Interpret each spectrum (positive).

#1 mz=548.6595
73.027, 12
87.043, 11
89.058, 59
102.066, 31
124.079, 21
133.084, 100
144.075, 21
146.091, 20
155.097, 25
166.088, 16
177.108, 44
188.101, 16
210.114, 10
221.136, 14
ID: Fragments with one fitting formula: 89.058 C4H9O2+, 87.043 C4H7O2+, 73.027 C3H5O2+. Commonly read as 89.058 (polyethylene glycol unit), though other structures fit. Elutes at 4.4 min.

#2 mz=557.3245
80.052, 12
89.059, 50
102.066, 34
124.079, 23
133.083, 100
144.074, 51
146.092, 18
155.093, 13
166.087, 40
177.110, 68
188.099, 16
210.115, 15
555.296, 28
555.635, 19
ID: Fragments with one fitting formula: 89.059 C4H9O2+. Commonly read as 89.059 (polyethylene glycol unit), though other structures fit. Elutes at 4.4 min.

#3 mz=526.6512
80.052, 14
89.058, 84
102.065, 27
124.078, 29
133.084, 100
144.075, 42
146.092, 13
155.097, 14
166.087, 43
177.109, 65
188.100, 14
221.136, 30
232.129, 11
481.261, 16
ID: Fragments with one fitting formula: 89.058 C4H9O2+. Commonly read as 89.058 (polyethylene glycol unit), though other structures fit. Elutes at 4.4 min.

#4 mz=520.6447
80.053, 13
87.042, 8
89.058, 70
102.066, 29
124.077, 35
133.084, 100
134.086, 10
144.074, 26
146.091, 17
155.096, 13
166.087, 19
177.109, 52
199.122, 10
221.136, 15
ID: Fragments with one fitting formula: 89.058 C4H9O2+, 87.042 C4H7O2+. Commonly read as 89.058 (polyethylene glycol unit), though other structures fit. Elutes at 4.4 min.

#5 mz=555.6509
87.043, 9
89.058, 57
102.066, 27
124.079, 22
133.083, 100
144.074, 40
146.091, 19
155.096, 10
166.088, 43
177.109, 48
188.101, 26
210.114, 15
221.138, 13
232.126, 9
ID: Fragments with one fitting formula: 89.058 C4H9O2+, 87.043 C4H7O2+. Commonly read as 89.058 (polyethylene glycol unit), though other structures fit. Elutes at 4.4 min.

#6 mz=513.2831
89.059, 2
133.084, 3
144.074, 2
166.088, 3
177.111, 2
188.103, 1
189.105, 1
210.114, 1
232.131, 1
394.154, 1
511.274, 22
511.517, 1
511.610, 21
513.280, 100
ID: Fragments with one fitting formula: 89.059 C4H9O2+. Elutes at 4.3 min.

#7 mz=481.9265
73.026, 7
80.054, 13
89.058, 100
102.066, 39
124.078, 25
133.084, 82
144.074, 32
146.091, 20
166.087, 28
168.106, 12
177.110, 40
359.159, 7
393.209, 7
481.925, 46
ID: Fragments with one fitting formula: 89.058 C4H9O2+, 73.026 C3H5O2+. Commonly read as 89.058 (polyethylene glycol unit), though other structures fit. Elutes at 4.3 min.

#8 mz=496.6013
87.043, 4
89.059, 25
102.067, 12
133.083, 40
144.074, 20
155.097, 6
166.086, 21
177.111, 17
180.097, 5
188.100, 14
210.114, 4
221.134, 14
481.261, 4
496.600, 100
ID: Fragments with one fitting formula: 89.059 C4H9O2+, 87.043 C4H7O2+. Commonly read as 89.059 (polyethylene glycol unit), though other structures fit. Elutes at 4.3 min.

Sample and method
Sample origin: Homo sapiens
Acquired on: maXis
Preparation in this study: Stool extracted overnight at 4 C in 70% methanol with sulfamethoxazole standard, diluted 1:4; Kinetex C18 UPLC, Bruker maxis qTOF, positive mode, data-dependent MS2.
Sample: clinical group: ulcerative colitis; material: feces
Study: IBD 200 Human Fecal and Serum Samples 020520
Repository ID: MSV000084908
